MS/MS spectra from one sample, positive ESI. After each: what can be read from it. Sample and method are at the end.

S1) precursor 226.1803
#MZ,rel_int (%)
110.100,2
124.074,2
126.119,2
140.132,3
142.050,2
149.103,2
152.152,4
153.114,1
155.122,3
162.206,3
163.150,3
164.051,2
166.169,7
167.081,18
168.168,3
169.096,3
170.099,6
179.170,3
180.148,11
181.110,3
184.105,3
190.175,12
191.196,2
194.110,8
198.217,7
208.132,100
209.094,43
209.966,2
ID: Composition C13H24NO2+; not identified further. This scan alone may not settle the call. Some main peaks are unassigned, so the spectrum may be mixed. Retention time: 6.2 min.

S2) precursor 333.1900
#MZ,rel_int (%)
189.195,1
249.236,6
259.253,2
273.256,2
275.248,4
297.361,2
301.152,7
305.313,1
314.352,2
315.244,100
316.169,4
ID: Composition C17H25N4O3+; not identified further. This scan alone may not settle the call. Some main peaks are unassigned, so the spectrum may be mixed. Retention time: 6.0 min.

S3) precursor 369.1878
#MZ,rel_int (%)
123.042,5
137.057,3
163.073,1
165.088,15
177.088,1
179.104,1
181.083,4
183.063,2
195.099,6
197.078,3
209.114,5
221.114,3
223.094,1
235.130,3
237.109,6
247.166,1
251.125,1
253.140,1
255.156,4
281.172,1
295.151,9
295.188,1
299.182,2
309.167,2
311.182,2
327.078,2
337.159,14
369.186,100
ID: Mass differences fit C2H4O2 to 309.167. Tentative formulas, best first: C17H30NaO7+ (97% of fragment height). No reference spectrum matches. Retention time: 5.0 min.

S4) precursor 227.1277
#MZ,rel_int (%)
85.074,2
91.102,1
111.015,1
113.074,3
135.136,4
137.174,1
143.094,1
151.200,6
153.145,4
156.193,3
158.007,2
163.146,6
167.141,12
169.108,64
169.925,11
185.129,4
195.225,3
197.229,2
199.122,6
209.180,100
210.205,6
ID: Composition C12H19O4+; not identified further. This scan alone may not settle the call. Some main peaks are unassigned, so the spectrum may be mixed. Retention time: 1.2 min.

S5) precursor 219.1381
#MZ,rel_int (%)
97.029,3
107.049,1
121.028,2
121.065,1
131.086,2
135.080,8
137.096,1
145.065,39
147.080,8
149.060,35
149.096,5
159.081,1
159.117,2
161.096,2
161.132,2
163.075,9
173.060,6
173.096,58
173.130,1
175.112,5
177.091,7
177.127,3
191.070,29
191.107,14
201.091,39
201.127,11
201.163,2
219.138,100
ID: C14H19O2+; most likely C14H18O2 as [M+H]+. No structure assigned. Retention time: 6.3 min.
Fragment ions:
219.138 precursor
201.127 C14H17O+ (H2O lost)
191.107 C12H15O2+ (C2H4 lost)
177.127 C12H17O+ (C2H2O lost)
177.091 C11H13O2+ (C3H6 lost)
175.112 C12H15O+ (C2H4O lost)
173.096 C12H13O+ (C2H6O lost)
163.075 C10H11O2+ (C4H8 lost)
149.096 C10H13O+ (C4H6O lost)
149.060 C9H9O2+ (C5H10 lost)
147.080 C10H11O+ (C4H8O lost)
145.065 C10H9O+ (C4H10O lost)
135.080 C9H11O+ (C5H8O lost)
97.029 C5H5O2+

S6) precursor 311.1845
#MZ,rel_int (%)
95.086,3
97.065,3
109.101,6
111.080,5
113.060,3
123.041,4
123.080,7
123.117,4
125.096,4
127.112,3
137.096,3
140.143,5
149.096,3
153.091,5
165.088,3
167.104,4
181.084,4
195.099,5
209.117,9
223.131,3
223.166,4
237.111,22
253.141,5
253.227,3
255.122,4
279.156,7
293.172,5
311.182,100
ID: Mass differences fit C4H8 to 255.122. Small ions: 140.143 C9H18N+, 123.117 C9H15+, 109.101 C8H13+, 95.086 C7H11+. Formula: undetermined. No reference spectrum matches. Retention time: 5.5 min.

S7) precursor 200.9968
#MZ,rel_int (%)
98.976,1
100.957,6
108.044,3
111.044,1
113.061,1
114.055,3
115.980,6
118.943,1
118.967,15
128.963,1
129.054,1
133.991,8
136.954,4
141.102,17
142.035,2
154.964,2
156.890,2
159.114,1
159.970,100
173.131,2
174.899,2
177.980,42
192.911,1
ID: Likely inorganic or metal-containing ion. Retention time: 0.9 min.

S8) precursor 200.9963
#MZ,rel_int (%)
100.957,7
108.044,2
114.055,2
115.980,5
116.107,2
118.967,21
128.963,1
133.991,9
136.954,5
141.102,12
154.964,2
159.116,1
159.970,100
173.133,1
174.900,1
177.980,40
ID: Likely inorganic or metal-containing ion. Retention time: 2.0 min.

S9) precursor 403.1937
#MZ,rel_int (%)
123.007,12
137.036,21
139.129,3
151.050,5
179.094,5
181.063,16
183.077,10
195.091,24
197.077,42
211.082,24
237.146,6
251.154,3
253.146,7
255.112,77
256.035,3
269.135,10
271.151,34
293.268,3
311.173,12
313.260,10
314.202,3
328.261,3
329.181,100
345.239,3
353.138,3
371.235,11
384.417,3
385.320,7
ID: C17H32NaO9+; most likely C17H32O9 as [M+Na]+. No structure assigned. This scan alone may not settle the call. Retention time: 4.4 min.
Fragment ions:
329.181 C13H29O9+ (C4H3Na lost)
271.151 C12H24NaO5+
269.135 C12H22NaO5+
237.146 C12H22NaO3+
211.082 C7H15O7+
197.077 C8H14NaO4+

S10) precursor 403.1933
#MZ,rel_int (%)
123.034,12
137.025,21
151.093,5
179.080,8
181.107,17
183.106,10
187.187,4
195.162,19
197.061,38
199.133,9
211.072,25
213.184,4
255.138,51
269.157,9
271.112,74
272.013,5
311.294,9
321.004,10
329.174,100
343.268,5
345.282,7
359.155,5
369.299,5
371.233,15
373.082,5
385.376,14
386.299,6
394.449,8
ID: Ion formula probably C17H32NaO9+. This scan alone may not settle the call. Some main peaks are unassigned, so the spectrum may be mixed. Retention time: 3.3 min.

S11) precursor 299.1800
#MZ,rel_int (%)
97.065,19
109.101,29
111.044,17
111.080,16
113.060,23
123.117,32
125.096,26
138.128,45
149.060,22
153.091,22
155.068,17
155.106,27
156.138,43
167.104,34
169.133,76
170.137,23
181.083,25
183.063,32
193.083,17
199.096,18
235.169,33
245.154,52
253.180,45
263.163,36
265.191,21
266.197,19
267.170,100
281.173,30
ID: Mass differences fit H2S to 265.191. Small ions: 138.128 C9H16N+, 123.117 C9H15+, 109.101 C8H13+. Formula: undetermined. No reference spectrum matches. Retention time: 5.2 min.

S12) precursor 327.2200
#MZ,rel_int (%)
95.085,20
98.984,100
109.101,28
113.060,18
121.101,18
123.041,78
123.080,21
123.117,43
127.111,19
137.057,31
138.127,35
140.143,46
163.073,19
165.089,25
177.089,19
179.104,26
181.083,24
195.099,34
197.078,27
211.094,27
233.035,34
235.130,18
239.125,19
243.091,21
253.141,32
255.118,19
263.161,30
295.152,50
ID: Small ions: 140.143 C9H18N+, 138.127 C9H16N+, 123.117 C9H15+, 121.101 C9H13+, 109.101 C8H13+, 95.085 C7H11+. Formula: undetermined. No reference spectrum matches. Retention time: 6.0 min.

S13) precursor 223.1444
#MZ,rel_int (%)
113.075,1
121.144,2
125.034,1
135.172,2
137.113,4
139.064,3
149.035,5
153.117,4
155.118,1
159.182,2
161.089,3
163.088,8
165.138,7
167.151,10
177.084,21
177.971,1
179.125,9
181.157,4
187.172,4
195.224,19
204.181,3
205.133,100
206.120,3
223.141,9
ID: Ion formula probably C12H19N2O2+. Retention time: 2.7 min.
Fragment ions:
205.133 C12H17N2O+ (H2O lost)
165.138 C10H17N2+ (C2H2O2 lost)

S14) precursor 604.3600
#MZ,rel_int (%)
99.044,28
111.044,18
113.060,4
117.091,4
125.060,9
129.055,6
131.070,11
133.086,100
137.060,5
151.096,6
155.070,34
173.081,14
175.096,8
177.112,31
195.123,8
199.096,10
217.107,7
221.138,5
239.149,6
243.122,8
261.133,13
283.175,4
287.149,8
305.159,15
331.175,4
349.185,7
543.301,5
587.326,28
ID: Tentative formulas, best first: C30H55NO9P+ (100% of fragment height). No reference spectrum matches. Retention time: 3.0 min.

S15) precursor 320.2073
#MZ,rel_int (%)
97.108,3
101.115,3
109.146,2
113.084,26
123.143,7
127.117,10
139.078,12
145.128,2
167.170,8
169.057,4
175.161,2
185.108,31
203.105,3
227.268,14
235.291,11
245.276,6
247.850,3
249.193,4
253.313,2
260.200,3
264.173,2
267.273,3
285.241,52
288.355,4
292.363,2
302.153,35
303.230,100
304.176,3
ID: Composition C15H30NO6+; not identified further. This scan alone may not settle the call. Some main peaks are unassigned, so the spectrum may be mixed. Retention time: 4.3 min.

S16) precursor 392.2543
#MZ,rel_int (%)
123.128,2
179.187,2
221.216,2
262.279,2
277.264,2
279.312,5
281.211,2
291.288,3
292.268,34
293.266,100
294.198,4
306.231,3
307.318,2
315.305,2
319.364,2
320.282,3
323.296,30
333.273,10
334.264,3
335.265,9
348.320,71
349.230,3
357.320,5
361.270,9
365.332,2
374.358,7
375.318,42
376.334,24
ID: Composition C21H34N3O4+; not identified further. This scan alone may not settle the call. Some main peaks are unassigned, so the spectrum may be mixed. Retention time: 6.5 min.

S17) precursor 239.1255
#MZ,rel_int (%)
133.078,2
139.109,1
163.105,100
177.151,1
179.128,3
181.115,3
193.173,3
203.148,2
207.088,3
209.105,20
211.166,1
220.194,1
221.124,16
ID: Formula: undetermined. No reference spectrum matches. Retention time: 4.2 min.

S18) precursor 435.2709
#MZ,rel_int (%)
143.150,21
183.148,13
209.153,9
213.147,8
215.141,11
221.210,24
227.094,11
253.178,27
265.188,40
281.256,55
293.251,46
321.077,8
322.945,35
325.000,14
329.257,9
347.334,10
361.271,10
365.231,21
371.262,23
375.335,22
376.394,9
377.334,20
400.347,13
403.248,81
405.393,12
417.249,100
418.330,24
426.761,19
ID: Mass differences fit CH4O to 403.248, C2H2O3 to 361.271. Formula: undetermined. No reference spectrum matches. Retention time: 5.1 min.

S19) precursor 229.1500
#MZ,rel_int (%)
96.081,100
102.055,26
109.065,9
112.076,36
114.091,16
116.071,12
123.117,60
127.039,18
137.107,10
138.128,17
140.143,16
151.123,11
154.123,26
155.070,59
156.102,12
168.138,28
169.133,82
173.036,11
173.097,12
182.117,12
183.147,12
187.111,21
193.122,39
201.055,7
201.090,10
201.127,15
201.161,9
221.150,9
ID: Small ions: 151.123 C9H15N2+, 140.143 C9H18N+, 138.128 C9H16N+, 96.081 C6H10N+. Formula: undetermined. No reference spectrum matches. Retention time: 4.9 min.

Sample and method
Organism: Homo sapiens
Mass spectrometer: LTQ Orbitrap Velos
Study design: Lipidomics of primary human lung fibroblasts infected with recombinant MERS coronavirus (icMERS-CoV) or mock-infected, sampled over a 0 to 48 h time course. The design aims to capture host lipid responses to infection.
Material: primary lung fibroblasts
Treatment: mock infection (control)
Method: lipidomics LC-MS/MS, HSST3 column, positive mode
Time: 24 h
Dataset: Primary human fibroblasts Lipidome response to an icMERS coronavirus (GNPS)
